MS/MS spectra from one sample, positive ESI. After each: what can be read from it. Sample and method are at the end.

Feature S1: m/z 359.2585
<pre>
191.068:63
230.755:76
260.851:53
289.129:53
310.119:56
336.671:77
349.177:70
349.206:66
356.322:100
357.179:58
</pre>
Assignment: Best ion formula, uncertain: C23H35O3+. This ion alone may not settle the call. Much of the strong signal is not assigned to this ion. Observed at 5.7 min.

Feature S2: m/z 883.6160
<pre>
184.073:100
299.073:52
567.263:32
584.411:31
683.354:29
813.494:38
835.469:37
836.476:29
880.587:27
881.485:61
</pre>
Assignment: A weak lead: PC 40:6;O2, C48H84NO10P, [M+NH4]+. Observed at 8.2 min.

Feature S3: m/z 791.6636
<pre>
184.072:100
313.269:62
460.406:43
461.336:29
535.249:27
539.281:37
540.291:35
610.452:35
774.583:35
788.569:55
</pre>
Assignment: A weak lead: PC O-36:1, C44H88NO7P, [M+NH4]+. Observed at 9.6 min.

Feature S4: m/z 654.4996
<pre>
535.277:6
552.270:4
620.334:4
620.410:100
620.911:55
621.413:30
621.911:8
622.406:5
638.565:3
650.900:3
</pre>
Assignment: Best ion formula, uncertain: C34H70NO10+. What was isolated is the M+2 isotope of that ion. Observed at 9.7 min.

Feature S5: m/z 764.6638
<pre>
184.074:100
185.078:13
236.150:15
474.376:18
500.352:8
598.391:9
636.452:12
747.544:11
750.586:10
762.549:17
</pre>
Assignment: A weak lead: SM 37:0;O2, C42H87N2O6P, [M+NH4]+. Observed at 9.7 min.

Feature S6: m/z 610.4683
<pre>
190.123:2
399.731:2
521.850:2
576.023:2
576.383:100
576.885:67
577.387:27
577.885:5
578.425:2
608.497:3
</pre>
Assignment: Best ion formula, uncertain: C32H66NO9+. What was isolated is the M+2 isotope of that ion. Observed at 9.8 min.

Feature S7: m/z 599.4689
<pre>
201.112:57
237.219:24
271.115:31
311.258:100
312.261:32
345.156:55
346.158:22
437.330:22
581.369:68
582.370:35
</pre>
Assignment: Best ion formula, uncertain: C38H63O5+. Observed at 9.9 min.

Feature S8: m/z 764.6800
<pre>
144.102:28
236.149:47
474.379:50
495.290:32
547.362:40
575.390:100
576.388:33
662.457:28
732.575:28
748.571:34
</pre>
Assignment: Best ion formula, uncertain: C47H90NO6+. Much of the strong signal is not assigned to this ion. Observed at 10.3 min.

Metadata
Sample origin: Cyanobacteria
Instrument: maXis
Preparation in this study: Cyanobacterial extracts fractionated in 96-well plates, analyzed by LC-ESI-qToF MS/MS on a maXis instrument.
Method: LC-ESI-qToF MS/MS, maXis
Dataset: Cyanobacteria
